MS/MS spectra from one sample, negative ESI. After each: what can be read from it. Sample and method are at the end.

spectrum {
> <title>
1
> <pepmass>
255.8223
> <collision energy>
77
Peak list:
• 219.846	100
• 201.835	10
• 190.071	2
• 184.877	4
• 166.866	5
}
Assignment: Reads as inorganic or metal-containing ion. Estimated probability 0.80. Retention 7.3 min.

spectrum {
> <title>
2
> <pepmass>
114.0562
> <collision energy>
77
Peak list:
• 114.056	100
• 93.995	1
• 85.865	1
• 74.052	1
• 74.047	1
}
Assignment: Composition C5H8NO2-; not identified further. Retention 7.3 min.

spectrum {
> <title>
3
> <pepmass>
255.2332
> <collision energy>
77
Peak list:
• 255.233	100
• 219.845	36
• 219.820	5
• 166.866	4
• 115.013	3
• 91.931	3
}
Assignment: Composition C16H31O2-; not identified further. Retention 7.3 min.

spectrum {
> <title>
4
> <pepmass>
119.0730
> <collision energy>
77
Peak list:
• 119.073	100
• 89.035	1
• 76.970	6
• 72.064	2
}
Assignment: Reads as inorganic or metal-containing ion. This scan alone may not settle the call. Estimated probability 0.78. Retention 7.3 min.

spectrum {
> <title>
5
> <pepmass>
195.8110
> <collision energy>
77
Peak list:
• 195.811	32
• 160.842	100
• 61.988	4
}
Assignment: Reads as inorganic or metal-containing ion. This scan alone may not settle the call. Estimated probability 0.73. Retention 7.3 min.

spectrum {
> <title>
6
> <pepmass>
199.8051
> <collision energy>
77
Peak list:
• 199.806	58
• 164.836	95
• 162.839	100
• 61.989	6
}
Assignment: Reads as inorganic or metal-containing ion. This scan alone may not settle the call. Estimated probability 0.70. Retention 7.3 min.

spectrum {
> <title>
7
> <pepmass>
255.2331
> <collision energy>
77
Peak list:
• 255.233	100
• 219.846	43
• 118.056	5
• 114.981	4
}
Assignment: Best ion formula, uncertain: C16H31O2-. Retention 7.4 min.

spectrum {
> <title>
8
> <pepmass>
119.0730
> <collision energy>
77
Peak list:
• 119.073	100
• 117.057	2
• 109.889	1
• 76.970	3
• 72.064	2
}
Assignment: Reads as inorganic or metal-containing ion. This scan alone may not settle the call. Estimated probability 0.78. Retention 7.4 min.

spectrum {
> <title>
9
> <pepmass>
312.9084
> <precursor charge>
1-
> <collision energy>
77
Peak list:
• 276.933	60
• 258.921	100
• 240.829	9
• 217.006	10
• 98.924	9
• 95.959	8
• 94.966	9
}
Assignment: Reads as inorganic or metal-containing ion. Estimated probability 0.65. Retention 7.4 min.

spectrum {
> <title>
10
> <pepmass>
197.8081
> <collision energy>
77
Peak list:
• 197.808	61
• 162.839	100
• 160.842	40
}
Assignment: Reads as inorganic or metal-containing ion. This scan alone may not settle the call. Estimated probability 0.78. Retention 7.4 min.

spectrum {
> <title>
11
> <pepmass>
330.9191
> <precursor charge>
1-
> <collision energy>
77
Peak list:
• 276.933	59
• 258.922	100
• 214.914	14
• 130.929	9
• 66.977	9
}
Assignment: Reads as inorganic or metal-containing ion. Estimated probability 0.80. Retention 7.4 min.

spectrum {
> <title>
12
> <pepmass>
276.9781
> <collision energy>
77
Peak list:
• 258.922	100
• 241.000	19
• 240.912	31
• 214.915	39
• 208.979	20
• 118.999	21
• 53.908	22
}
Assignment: Reads as inorganic or metal-containing ion. Estimated probability 0.80. Retention 7.4 min.

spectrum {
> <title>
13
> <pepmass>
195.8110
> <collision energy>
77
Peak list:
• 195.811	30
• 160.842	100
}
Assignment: Reads as inorganic or metal-containing ion. This scan alone may not settle the call. Estimated probability 0.78. Retention 7.4 min.

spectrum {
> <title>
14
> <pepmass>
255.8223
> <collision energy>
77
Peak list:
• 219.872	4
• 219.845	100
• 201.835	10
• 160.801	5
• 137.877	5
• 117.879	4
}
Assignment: Reads as inorganic or metal-containing ion. Estimated probability 0.65. Retention 7.4 min.

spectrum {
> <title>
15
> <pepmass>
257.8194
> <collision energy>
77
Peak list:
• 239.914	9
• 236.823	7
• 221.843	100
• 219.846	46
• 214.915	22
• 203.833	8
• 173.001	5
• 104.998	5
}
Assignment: Reads as inorganic or metal-containing ion. Estimated probability 0.80. Retention 7.4 min.

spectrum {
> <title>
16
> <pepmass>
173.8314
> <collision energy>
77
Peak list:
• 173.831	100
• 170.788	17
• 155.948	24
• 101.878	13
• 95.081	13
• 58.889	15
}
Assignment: Reads as inorganic or metal-containing ion. Estimated probability 0.65. Retention 7.4 min.

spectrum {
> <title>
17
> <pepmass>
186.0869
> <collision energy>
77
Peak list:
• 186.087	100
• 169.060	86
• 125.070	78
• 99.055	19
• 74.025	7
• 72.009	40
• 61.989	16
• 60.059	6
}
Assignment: Losses from the precursor: NH3 to 169.060. Retention 7.4 min.

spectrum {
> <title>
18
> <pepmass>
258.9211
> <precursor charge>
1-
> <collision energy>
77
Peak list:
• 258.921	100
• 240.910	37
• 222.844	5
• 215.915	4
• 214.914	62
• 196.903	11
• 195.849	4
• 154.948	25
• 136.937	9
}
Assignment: Reads as inorganic or metal-containing ion. Estimated probability 0.80. Retention 7.4 min.

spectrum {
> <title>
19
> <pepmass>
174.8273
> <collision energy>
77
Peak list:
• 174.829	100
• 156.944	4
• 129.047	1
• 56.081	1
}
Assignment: Reads as inorganic or metal-containing ion. This scan alone may not settle the call. Estimated probability 0.78. Retention 7.5 min.

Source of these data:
Species: Escherichia coli
Instrument: Thermo Orbitrap Exploris 240
Sample: dose: 4x MIC; material: bacterial cell pellet; strain: clinical isolate; time: 0 h
Project: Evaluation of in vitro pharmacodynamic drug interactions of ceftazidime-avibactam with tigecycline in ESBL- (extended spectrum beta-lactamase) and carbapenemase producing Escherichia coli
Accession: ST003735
